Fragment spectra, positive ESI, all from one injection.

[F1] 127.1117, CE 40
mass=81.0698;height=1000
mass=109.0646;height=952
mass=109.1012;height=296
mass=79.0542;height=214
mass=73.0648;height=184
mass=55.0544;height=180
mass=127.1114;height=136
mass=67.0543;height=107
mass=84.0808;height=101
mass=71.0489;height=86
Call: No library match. No formula scored well. Mass differences fit C2H6O to 81.0698. Low-mass fragments fit 109.1012 C8H13+, 84.0808 C5H10N+, 81.0698 C6H9+, 73.0648 C4H9O+, 71.0489 C4H7O+, 67.0543 C5H7+, 55.0544 C4H7+. The spectrum may be mixed. Elutes at 931 s.

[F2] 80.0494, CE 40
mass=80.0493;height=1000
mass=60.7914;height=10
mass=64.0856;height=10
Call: Composition C5H6N+; not identified further. Possibly formed in the source. Elutes at 931 s.

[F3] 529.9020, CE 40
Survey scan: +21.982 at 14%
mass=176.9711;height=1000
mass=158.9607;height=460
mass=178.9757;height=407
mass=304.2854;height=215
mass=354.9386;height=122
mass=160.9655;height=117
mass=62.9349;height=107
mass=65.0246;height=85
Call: Likely inorganic or metal-containing ion. (p = 0.80). Elutes at 932 s.

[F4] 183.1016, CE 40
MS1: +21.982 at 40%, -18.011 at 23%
mass=105.0334;height=1000 C7H5O+ loss of C3H10O2
mass=98.9837;height=718
mass=95.0855;height=524 C7H11+ loss of C3H4O3
mass=123.0804;height=475 C8H11O+ loss of C2H4O2
mass=183.1018;height=443 precursor
mass=97.0283;height=320 C5H5O2+ loss of C5H10O
mass=113.0963;height=284 C7H13O+ loss of C3H2O2
mass=165.0900;height=255 C10H13O2+ loss of H2O
mass=81.0700;height=231 C6H9+
mass=127.0151;height=214
Call: Ion C10H15O3+, likely [M+H]+ of C10H14O3; structure open. (p = 0.78). Elutes at 933 s.

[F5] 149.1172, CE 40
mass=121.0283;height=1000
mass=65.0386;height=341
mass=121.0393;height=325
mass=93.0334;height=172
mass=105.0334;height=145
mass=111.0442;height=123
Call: Ion formula probably C7H17O3+. The spectrum may be mixed. Elutes at 933 s.

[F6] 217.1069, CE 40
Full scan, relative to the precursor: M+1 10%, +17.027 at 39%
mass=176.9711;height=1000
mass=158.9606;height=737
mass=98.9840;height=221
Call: Likely inorganic or metal-containing ion. (p = 0.80). Elutes at 935 s.

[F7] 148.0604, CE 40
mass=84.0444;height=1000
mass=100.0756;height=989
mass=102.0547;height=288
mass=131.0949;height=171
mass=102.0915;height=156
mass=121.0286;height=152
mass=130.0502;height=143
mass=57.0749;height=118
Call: [M+H]+ of C5H9NO4; probably glutamic acid, NC(CCC(=O)O)C(=O)O or a near isomer. The spectrum may be mixed. Elutes at 939 s.

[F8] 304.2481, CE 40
mass=111.1166;height=1000 C8H15+
mass=69.0700;height=639 C5H9+
mass=199.1695;height=313 C12H23O2+
mass=137.8573;height=183
mass=147.9410;height=181
mass=197.0859;height=177
Call: [M+NH4]+ of C16H30O4; probably 2,2,4-Trimethyl-1,3-pentadienol diisobutyrate, CC(C)C(=O)OCC(C)(C)C(OC(=O)C(C)C)C(C)C or a near isomer. (p = 0.80). Elutes at 940 s.
Structure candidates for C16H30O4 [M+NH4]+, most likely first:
  2,2,4-Trimethyl-1,3-pentadienol diisobutyrate, CC(C)C(=O)OCC(C)(C)C(OC(=O)C(C)C)C(C)C 44%
  none of these 56%

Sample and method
Mass spectrometer: Thermo Q Exactive HF-X Orbitrap
Study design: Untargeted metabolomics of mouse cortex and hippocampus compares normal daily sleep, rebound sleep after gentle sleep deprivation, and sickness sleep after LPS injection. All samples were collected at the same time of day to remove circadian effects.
Run type: pooled QC
Method: data-dependent MS/MS, positive mode
Sample: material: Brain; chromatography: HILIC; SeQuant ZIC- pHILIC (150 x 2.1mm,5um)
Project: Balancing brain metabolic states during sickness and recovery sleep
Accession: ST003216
